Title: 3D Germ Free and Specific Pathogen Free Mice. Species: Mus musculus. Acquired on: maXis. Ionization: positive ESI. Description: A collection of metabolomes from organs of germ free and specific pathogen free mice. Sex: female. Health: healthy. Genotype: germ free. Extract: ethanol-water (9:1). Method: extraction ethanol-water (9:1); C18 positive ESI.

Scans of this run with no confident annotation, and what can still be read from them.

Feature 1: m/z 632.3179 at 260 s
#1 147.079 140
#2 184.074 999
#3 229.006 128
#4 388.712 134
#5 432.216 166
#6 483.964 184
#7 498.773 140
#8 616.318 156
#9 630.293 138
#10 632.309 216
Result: Best ion formula, uncertain: C30H51NO11P+.

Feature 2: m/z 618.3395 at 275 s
#1 83.053 138
#2 92.043 112
#3 104.108 313 <C5H14NO+>
#4 184.074 999
#5 195.058 117
#6 351.888 112
#7 416.257 114 <C21H39NO5P+>
#8 559.244 182
#9 582.312 126
#10 599.317 135
Result: Best ion formula, uncertain: C30H53NO10P+.

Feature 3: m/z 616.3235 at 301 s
#1 56.968 73
#2 86.097 71 <C5H12N+>
#3 91.056 71
#4 104.108 293 <C5H14NO+>
#5 164.931 71
#6 184.075 999
#7 185.076 121
#8 258.109 104 <C8H21NO6P+>
#9 598.300 93
#10 614.308 135
Result: Best ion formula, uncertain: C30H51NO10P+.

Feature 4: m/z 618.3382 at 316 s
#1 86.097 116 <C5H12N+>
#2 104.107 515 <C5H14NO+>
#3 159.068 127 <C10H9NO+•>
#4 184.073 999
#5 185.097 131 <C13H13O+>
#6 186.080 189
#7 342.133 110 <C12H25NO8P+>
#8 424.850 121
#9 600.333 175 <C30H51NO9P+ loss of H2O>
#10 616.323 139
Result: Best ion formula, uncertain: C30H53NO10P+.

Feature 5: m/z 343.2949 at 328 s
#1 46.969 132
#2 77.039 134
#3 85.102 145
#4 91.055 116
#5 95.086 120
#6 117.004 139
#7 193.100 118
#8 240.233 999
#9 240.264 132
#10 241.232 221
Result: Ion formula C19H39N2O3+; adduct and structure open.

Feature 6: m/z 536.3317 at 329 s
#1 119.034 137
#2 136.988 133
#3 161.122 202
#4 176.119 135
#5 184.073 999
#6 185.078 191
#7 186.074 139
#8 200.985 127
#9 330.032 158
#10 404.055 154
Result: Best ion formula, uncertain: C26H51NO8P+. This scan alone may not settle the call.

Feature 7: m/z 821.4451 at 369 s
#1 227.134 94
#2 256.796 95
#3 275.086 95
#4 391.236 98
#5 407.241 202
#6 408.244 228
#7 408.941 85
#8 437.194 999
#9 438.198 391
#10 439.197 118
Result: No annotation.

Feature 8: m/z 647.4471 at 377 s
#1 259.008 65
#2 278.180 69
#3 297.241 83
#4 335.219 999 <C18H32NaO4+>
#5 336.221 246
#6 337.234 147 <C18H34NaO4+>
#7 365.185 65
#8 407.239 144 <C21H36NaO6+>
#9 419.275 68 <C23H40NaO5+>
#10 557.159 66
Result: Best ion formula, uncertain: C36H64NaO8+.

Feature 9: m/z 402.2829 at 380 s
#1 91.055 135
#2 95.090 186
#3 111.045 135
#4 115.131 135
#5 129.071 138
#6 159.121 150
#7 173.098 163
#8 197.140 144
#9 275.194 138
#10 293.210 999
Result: Fragments with one fitting formula: 129.071 C10H9+, 111.045 C6H7O2+.

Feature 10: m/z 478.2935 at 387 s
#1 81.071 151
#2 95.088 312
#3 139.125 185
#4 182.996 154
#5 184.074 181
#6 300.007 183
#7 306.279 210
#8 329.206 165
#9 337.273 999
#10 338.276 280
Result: Best ion formula, uncertain: C23H45NO7P+.

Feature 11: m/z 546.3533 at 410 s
#1 104.108 222 <C5H14NO+>
#2 140.065 107
#3 146.982 197
#4 184.072 999
#5 253.130 94
#6 258.110 123 <C8H21NO6P+>
#7 333.211 92
#8 339.292 144
#9 485.254 147
#10 488.201 99
Result: Likely the lipid LPC 20:3 (C28H52NO7P, [M+H]+).

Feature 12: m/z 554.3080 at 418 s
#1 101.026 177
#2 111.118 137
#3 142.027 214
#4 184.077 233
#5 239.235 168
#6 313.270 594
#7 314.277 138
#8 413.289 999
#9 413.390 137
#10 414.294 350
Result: Best ion formula, uncertain: C25H49NO10P+.

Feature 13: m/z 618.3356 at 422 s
#1 184.074 999
#2 301.214 96 <C18H30NaO2+>
#3 313.272 84 <C19H37O3+>
#4 322.272 144 <C18H37NNaO2+>
#5 349.233 96 <C19H34NaO4+>
#6 435.270 207 <C23H40NaO6+>
#7 559.261 175 <C25H45NaO10P+ loss of C3H9N>
#8 560.265 121
#9 616.172 438
#10 618.331 102 <precursor>
Result: Best ion formula, uncertain: C28H54NNaO10P+.

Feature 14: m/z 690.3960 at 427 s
#1 184.073 999
#2 185.078 100
#3 349.235 314 <C21H33O4+>
#4 393.259 227
#5 395.263 96 <C19H39O8+>
#6 419.243 98
#7 507.327 184
#8 631.321 121 <C31H52O11P+ loss of C3H9N>
#9 632.323 127 <C30H51NO11P+ loss of C4H10>
#10 690.398 138 <precursor>
Result: Likely the lipid PC 26:4;O3 (C34H60NO11P, [M+H]+).

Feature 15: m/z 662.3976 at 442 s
#1 184.074 999
#2 333.238 130
#3 335.266 141
#4 339.291 109 <C21H39O3+>
#5 349.234 665
#6 350.240 186
#7 365.207 100 <C17H34O6P+>
#8 366.272 105
#9 424.133 93
#10 662.399 112 <precursor>
Result: Best ion formula, uncertain: C33H61NO10P+. This scan alone may not settle the call.

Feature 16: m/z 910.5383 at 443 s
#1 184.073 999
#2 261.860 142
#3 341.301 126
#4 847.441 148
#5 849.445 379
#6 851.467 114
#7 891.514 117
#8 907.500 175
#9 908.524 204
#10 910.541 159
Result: Best ion formula, uncertain: C46H82NNaO13P+. This ion alone may not settle the call.

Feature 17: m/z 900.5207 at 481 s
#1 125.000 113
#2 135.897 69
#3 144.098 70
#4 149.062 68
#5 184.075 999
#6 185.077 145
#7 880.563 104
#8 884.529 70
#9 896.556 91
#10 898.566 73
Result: Unassigned.

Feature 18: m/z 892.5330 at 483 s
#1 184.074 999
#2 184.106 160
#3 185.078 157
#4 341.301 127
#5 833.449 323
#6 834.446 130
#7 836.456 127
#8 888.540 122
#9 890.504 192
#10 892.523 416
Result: Best ion formula, uncertain: C48H79NO12P+.

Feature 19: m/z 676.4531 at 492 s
#1 142.948 64
#2 184.074 999
#3 185.075 107
#4 186.080 91
#5 331.226 95 <C21H31O3+>
#6 331.256 61
#7 367.180 67
#8 489.380 68
#9 515.378 68
#10 674.398 117
Result: Best ion formula, uncertain: C35H67NO9P+.

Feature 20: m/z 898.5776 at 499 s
#1 155.013 67
#2 184.073 999
#3 184.103 78
#4 185.078 104
#5 249.064 72
#6 313.148 69 <C12H25O9+>
#7 711.496 67 <C40H72O8P+>
#8 880.543 79
#9 896.555 234
#10 898.568 236
Result: Best ion formula, uncertain: C48H85NO12P+. Class: Glycerophospholipids.

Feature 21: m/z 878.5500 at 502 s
#1 125.000 124 <C2H6O4P+>
#2 184.073 999
#3 259.031 86
#4 527.353 91
#5 607.393 93
#6 860.554 100
#7 875.585 145
#8 876.535 204
#9 876.589 148
#10 878.546 118 <precursor>
Result: A weak lead: PC 40:8;O3, C48H80NO11P, [M+H]+.

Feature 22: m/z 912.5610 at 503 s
#1 59.897 65
#2 164.938 75
#3 166.909 66
#4 184.073 999
#5 185.074 98
#6 341.326 62
#7 524.368 82
#8 894.553 70 <C48H81NO12P+ loss of H2O>
#9 897.562 93
#10 910.538 90
Result: Best ion formula, uncertain: C48H83NO13P+. This scan alone may not settle the call.

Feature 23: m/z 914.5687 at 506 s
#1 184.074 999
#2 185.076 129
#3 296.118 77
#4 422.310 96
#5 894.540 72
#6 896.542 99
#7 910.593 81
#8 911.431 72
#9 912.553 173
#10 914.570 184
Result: Best ion formula, uncertain: C48H85NO13P+. This scan alone may not settle the call.
Chance of each structure for C48H84NO13P [M+H]+: 0.08 CCCCCC(O)C=CC1C(O)CC(O)C1CC(=O)CCCCC(=O)OC(COC(=O)CCCCCCCCCCc1oc(CCC)c(C)c1C)COP(=O)([O-])OCC[N+](C)(C)C | 0.07 CCCCCC(O)C=CC1OC(O)CC(O)C1CC=CCCCC(=O)OC(COC(=O)CCCCCCCCCCc1oc(CCC)c(C)c1C)COP(=O)([O-])OCC[N+](C)(C)C | 0.07 CCCCCC(O)C=CC1C(O)CC(O)C1CC(=O)CCCCC(=O)OCC(COP(=O)([O-])OCC[N+](C)(C)C)OC(=O)CCCCCCCCCCc1oc(CCC)c(C)c1C | 0.04 CCCCCc1oc(CCCCCCCCC(=O)OCC(COP(=O)([O-])OCC[N+](C)(C)C)OC(=O)CCCCC(=O)CC2C(O)CC(O)C2C=CC(O)CCCCC)c(C)c1C | 0.03 CCCCCc1oc(CCCCCCCCC(=O)OC(COC(=O)CCCCC(=O)CC2C(O)CC(O)C2C=CC(O)CCCCC)COP(=O)([O-])OCC[N+](C)(C)C)c(C)c1C | 0.71 not listed

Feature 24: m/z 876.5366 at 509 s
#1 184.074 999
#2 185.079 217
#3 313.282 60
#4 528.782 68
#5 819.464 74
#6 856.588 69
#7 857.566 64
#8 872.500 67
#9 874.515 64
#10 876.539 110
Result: Likely the lipid PC 40:9;O3 (C48H78NO11P, [M+H]+).

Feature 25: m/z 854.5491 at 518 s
#1 184.074 999
#2 185.076 114
#3 341.300 104
#4 379.282 241 <C23H39O4+>
#5 496.347 85
#6 497.276 123
#7 497.343 64
#8 499.271 85
#9 852.533 100
#10 854.548 189 <precursor>
Result: A weak lead: PC 38:6;O3, C46H80NO11P, [M+H]+. This scan alone may not settle the call.

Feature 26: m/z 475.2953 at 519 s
#1 116.069 81
#2 192.981 87
#3 251.046 999 <C12H12O4P+>
#4 252.050 185
#5 299.250 84
#6 307.109 781 <C16H20O4P+>
#7 363.169 741
#8 364.170 220
#9 365.177 106
#10 462.431 82
Result: Best ion formula, uncertain: C28H44O4P+. This scan alone may not settle the call.
Chance of each structure for C28H43O4P [M+H]+: 0.13 CC(C)(C)CC(C)(C)c1ccc(OP(=O)(O)Oc2ccc(C(C)(C)CC(C)(C)C)cc2)cc1 | 0.07 bis(2,4-ditert-butylphenyl) hydrogen phosphate, CC(C)(C)c1ccc(OP(=O)(O)Oc2ccc(C(C)(C)C)cc2C(C)(C)C)c(C(C)(C)C)c1 | 0.03 bis(4-tert-butylphenyl) 2-ethylhexyl phosphate, CCCCC(CC)COP(=O)(Oc1ccc(C(C)(C)C)cc1)Oc1ccc(C(C)(C)C)cc1 | 0.77 not listed

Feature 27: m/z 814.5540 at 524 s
#1 100.101 72
#2 145.092 78
#3 181.052 70
#4 184.074 999
#5 361.272 69 <C23H37O3+>
#6 363.258 74
#7 365.147 77
#8 538.406 80
#9 629.533 78 <C37H73O7+>
#10 814.554 152 <precursor>
Result: Best ion formula, uncertain: C44H81NO10P+. This scan alone may not settle the call.

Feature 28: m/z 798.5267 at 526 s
#1 177.128 118 <C12H17O+>
#2 184.074 999
#3 185.076 185
#4 205.100 109 <C16H13+>
#5 449.379 104 <C32H49O+>
#6 762.500 124
#7 780.511 123
#8 780.572 116
#9 796.514 127
#10 798.520 270
Result: Best ion formula, uncertain: C43H77NO10P+. Class: Glycerophospholipids.

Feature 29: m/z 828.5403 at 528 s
#1 125.004 122
#2 184.073 999
#3 185.078 137
#4 537.401 105
#5 647.880 59
#6 653.468 71 <C41H66O4P+>
#7 660.407 87
#8 670.478 60
#9 813.531 62
#10 828.541 283 <precursor>
Result: Likely formula C44H78NO11P ([M+H]+, ion C44H79NO11P+).
Chance of each structure for C44H78NO11P [M+H]+: 0.30 CCCCCC=CCC1C(=CC2OC2CCCC(=O)OC(COC(=O)CCCCCCCCCCCCCCC)COP(=O)([O-])OCC[N+](C)(C)C)C(=O)CC1O | 0.04 CCC=CCC(O)C=CC1C2CC(OO2)C1CC=CCCCC(=O)OC(COC(=O)CCCCCCCCCCCCCCC)COP(=O)([O-])OCC[N+](C)(C)C | 0.66 not listed

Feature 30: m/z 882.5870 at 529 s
#1 111.120 132
#2 184.074 999
#3 387.753 122
#4 443.262 132 <C23H39O8+>
#5 541.256 136 <C27H42O9P+>
#6 605.562 124
#7 701.468 136
#8 727.471 136
#9 821.516 134 <C45H76NO10P+•>
#10 879.566 124
Result: Best ion formula, uncertain: C48H85NO11P+.

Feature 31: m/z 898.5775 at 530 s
#1 86.098 86
#2 98.991 77
#3 165.093 80
#4 184.074 999
#5 505.151 85
#6 506.363 92 <C26H53NO6P+>
#7 537.393 126
#8 862.565 112
#9 896.561 159
#10 898.583 211 <precursor>
Result: Best ion formula, uncertain: C48H85NO12P+.

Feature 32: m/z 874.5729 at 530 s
#1 140.065 88
#2 184.073 999
#3 185.079 75
#4 537.392 98 <C28H58O7P+>
#5 815.444 116
#6 853.541 80
#7 854.567 72
#8 871.537 74
#9 872.553 96
#10 874.576 151 <precursor>
Result: Best ion formula, uncertain: C46H85NO12P+. This scan alone may not settle the call.

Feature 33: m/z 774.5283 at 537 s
#1 124.048 130
#2 184.074 999
#3 269.856 126
#4 273.174 120 <C17H23NO2+•>
#5 328.327 116
#6 417.089 122
#7 756.516 128 <C41H75NO9P+ loss of H2O>
#8 757.507 155
#9 772.509 118
#10 774.531 116 <precursor>
Result: Likely the lipid PS 35:2 (C41H76NO10P, [M+H]+).

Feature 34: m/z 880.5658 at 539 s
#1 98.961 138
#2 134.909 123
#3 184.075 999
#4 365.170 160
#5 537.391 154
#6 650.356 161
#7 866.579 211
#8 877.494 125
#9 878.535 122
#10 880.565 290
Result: Best ion formula, uncertain: C48H83NO11P+.
